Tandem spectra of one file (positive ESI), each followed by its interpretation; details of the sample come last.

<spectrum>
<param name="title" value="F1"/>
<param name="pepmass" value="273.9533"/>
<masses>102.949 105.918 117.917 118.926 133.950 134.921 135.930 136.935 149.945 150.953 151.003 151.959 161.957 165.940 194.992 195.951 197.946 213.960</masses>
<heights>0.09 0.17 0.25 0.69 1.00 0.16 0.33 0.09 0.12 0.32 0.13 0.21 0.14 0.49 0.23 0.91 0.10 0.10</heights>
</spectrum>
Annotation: Likely inorganic or metal-containing ion. (p = 0.80). RT = 4.8 min

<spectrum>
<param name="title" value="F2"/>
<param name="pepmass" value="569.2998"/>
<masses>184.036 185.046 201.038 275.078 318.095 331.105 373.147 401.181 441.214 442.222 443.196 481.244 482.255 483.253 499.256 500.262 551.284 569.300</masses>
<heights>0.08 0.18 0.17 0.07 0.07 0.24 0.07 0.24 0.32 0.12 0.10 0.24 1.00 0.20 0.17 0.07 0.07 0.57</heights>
<assignment>"" "" "C6H10NaO6+" "" "" "" "C15H26NaO9+" "" "" "" "" "" "" "" "" "" "C27H44NaO10+ (loss of H2O)" "C27H46NaO11+ precursor"</assignment>
</spectrum>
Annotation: Best ion formula, uncertain: C27H46NaO11+. Another ion of the same compound would help confirm this. (p = 0.59). RT = 13.6 min

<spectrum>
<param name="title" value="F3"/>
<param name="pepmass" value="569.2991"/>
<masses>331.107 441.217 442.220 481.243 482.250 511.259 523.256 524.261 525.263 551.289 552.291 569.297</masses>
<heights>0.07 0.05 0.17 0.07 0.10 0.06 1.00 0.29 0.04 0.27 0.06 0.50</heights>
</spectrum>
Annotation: Losses from the precursor: H2O to 551.289, C2H6O to 523.256. Tentative formulas, best first: C28H42N4NaO7+ (score 0.16, explains 100%). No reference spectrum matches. RT = 13.6 min

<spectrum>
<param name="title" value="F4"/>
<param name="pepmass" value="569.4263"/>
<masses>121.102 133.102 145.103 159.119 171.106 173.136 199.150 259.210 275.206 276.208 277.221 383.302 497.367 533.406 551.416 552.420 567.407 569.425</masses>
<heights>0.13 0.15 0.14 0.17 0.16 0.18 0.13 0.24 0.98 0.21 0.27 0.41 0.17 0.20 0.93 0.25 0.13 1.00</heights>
<assignment>"C9H13+" "C10H13+" "C11H13+" "C12H15+" "" "C13H17+" "C15H19+" "C18H27O+" "C18H27O2+" "" "C18H29O2+" "C26H39O2+" "C32H49O4+ (loss of C4H8O)" "C36H53O3+ (loss of 2 H2O)" "C36H55O4+ (loss of H2O)" "" "" "C36H57O5+ precursor"</assignment>
</spectrum>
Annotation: C36H57O5+; most likely C36H56O5 as [M+H]+. No structure assigned. (p = 0.73). RT = 17.6 min

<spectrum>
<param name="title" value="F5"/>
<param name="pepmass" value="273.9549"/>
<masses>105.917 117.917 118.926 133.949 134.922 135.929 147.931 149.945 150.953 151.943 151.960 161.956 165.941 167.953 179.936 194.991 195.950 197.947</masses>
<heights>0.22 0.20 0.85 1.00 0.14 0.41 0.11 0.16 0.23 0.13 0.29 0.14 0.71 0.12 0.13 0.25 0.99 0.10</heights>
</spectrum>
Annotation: Likely inorganic or metal-containing ion. (p = 0.80). RT = 4.7 min

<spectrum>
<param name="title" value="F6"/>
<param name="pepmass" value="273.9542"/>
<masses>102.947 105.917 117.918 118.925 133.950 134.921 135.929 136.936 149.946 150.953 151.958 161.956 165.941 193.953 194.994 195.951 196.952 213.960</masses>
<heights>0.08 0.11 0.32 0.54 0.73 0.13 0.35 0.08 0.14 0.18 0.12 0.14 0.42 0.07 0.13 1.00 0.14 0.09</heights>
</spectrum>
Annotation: Likely inorganic or metal-containing ion. (p = 0.80). RT = 4.6 min

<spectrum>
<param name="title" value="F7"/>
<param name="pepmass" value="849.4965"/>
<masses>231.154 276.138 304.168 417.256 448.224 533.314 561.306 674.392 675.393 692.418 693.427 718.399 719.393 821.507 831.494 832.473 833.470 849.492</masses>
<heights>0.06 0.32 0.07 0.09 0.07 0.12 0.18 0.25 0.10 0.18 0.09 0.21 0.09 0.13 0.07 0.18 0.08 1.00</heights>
<assignment>"" "" "C16H22N3O3+" "" "" "" "" "" "" "" "" "" "" "C43H65N8O8+ (loss of CO)" "" "C44H62N7O9+ (loss of NH3)" "C43H61N8O9+ (loss of CH4)" "C44H65N8O9+ precursor"</assignment>
</spectrum>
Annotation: [M+H]+ of C44H64N8O9; a weak lead is Anabaenopeptin SA7, CCC(C)C(NC(=O)NC1CCCCNC(=O)C(Cc2ccccc2)NC(=O)C(CC(N)=O)N(C)C(=O)C(CCCc2ccccc2)NC(=O)C(C(C)CC)NC1=O)C(=O)O or something close to it. (p = 0.52). RT = 12.7 min

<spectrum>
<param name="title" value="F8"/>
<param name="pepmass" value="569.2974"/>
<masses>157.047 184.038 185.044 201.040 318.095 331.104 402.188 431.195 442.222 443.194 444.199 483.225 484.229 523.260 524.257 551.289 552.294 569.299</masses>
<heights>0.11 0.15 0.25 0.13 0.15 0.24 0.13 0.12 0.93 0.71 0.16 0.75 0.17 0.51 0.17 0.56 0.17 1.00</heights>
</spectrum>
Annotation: Losses from the precursor: H2O to 551.289. Tentative formulas, best first: C27H46NaO11+ (score 0.24, explains 96%). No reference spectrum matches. RT = 13.7 min

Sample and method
Source: Desmonostoc sp.
Mass spectrometer: impact
Preparation in this study: Cyanobacterial extracts fractionated by activity-guided chromatography; bioactive fractions analysed by LC-HRMS/MS (Bruker impact QTOF) and GNPS dereplication.
Run details: strain: Cc2 (strain 142); fraction: BB1
Dataset: Fractionation of strain 142 and 5
Repository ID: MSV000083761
